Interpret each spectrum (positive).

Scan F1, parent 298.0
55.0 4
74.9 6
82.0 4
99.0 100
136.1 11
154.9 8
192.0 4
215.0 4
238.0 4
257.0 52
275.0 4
Likely inorganic or metal-containing ion. (p = 0.80). Retention 3.9 min.

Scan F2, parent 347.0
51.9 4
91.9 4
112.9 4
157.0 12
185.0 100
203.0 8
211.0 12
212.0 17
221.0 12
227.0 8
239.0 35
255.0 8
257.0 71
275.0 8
Likely inorganic or metal-containing ion. This scan alone may not settle the call. (p = 0.77). Retention 3.6 min.

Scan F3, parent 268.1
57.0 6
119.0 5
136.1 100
Ion formula probably C9H14N7O3+. Retention 2.7 min.

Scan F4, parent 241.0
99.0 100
Likely inorganic or metal-containing ion. (p = 0.80). Retention 3.6 min.

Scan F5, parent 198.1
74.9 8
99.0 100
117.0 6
Likely inorganic or metal-containing ion. (p = 0.80). Retention 3.3 min.

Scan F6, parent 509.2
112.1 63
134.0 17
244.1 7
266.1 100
Ion formula probably C16H26N10NaO8+. (p = 0.62). Retention 3.7 min.

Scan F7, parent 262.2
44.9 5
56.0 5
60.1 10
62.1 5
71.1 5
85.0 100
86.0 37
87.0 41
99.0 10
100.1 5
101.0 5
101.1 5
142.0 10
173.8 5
Ion formula probably C13H28NO4+. Retention 3.4 min.

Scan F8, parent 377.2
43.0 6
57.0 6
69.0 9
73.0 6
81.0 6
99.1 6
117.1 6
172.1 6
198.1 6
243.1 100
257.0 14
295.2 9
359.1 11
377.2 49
Ion formula probably C20H25O7+. This scan alone may not settle the call. Retention 3.3 min.

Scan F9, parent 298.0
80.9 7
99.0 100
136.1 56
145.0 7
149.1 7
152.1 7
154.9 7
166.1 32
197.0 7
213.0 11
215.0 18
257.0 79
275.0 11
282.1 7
Likely inorganic or metal-containing ion. This scan alone may not settle the call. (p = 0.77) The spectrum may be mixed. Retention 3.1 min.

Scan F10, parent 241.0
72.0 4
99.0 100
Likely inorganic or metal-containing ion. (p = 0.80). Retention 3.0 min.

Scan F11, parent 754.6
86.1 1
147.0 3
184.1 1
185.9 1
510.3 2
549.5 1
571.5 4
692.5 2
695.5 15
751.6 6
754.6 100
Likely the lipid PC O-33:1 (C41H82NO7P, [M+Na]+). (p = 0.74). Retention 2.5 min.

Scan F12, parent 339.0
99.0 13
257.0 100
Likely inorganic or metal-containing ion. (p = 0.80). Retention 3.3 min.

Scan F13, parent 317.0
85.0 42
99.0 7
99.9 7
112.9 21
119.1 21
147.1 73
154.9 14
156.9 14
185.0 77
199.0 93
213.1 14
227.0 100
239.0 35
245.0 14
Likely inorganic or metal-containing ion. This scan alone may not settle the call. (p = 0.75). Retention 3.6 min.

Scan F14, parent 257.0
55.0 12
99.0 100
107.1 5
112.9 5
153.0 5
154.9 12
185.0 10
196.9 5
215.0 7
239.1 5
Likely inorganic or metal-containing ion. (p = 0.80). Retention 3.8 min.

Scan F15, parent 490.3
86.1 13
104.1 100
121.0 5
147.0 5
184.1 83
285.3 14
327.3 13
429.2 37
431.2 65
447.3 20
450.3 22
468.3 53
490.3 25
Ion formula probably C23H50NNaO4PS+. This ion alone may not settle the call. (p = 0.58). Retention 3.0 min.

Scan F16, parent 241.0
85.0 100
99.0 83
Likely inorganic or metal-containing ion. This scan alone may not settle the call. (p = 0.78). Retention 4.3 min.

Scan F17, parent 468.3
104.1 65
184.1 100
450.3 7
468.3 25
Ion formula probably C23H51NO4PS+. This scan alone may not settle the call. Retention 2.9 min.

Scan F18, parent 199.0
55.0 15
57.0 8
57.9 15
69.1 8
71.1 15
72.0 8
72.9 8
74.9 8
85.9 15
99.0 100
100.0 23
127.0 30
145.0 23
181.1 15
Likely inorganic or metal-containing ion. This scan alone may not settle the call. (p = 0.78). Retention 3.2 min.

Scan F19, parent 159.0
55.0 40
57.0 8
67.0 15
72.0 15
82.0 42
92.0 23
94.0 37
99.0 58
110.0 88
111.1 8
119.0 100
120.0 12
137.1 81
Likely inorganic or metal-containing ion. This scan alone may not settle the call. (p = 0.66). Retention 3.4 min.

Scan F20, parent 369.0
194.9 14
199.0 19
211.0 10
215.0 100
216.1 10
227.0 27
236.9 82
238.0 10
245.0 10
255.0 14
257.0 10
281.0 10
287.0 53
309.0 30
Likely inorganic or metal-containing ion. (p = 0.80). Retention 3.9 min.

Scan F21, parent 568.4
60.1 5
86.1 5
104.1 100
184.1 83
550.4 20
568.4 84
Ion formula probably C27H55NO9P+. (p = 0.65). Retention 2.8 min.

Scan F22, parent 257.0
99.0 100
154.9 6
Likely inorganic or metal-containing ion. (p = 0.80). Retention 4.2 min.

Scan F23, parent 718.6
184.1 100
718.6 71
Ion formula probably C40H81NO7P+. This scan alone may not settle the call. Retention 2.2 min.

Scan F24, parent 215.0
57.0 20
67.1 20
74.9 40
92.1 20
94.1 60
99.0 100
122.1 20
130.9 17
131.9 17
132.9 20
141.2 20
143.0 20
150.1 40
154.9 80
Likely inorganic or metal-containing ion. This scan alone may not settle the call. (p = 0.78). Retention 3.1 min.

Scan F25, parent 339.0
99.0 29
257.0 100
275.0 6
Likely inorganic or metal-containing ion. (p = 0.80). Retention 3.9 min.

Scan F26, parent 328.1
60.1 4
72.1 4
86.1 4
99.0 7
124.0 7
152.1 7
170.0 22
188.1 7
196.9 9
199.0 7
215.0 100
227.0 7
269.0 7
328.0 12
Likely inorganic or metal-containing ion. This scan alone may not settle the call. (p = 0.78). Retention 4.0 min.

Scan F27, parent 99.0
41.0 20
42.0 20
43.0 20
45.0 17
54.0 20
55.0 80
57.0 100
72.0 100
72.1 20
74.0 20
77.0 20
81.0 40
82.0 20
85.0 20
Likely inorganic or metal-containing ion. This scan alone may not settle the call. (p = 0.78). Retention 3.0 min.

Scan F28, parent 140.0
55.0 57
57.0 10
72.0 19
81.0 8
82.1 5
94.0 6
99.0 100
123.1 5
Likely inorganic or metal-containing ion. (p = 0.80). Retention 3.0 min.

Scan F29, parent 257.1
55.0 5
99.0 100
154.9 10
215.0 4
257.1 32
Likely inorganic or metal-containing ion. (p = 0.80) The spectrum may be mixed. Retention 3.4 min.

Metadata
Sample origin: Homo sapiens
Acquired on: ABI Sciex 6600 TripleTOF
Preparation in this study: Cells extracted with acetonitrile:methanol:water 2:2:1 with labeled internal standards, homogenized, sonicated, dried, reconstituted in 50% acetonitrile; HILIC (BEH Amide) UPLC with TripleTOF 6600 IDA, positive mode.
Strain: MCF-7
Genotype: YEATS9 knockdown
Material: breast cancer cells
Run details: sample source: MCF-7 cell
Dataset: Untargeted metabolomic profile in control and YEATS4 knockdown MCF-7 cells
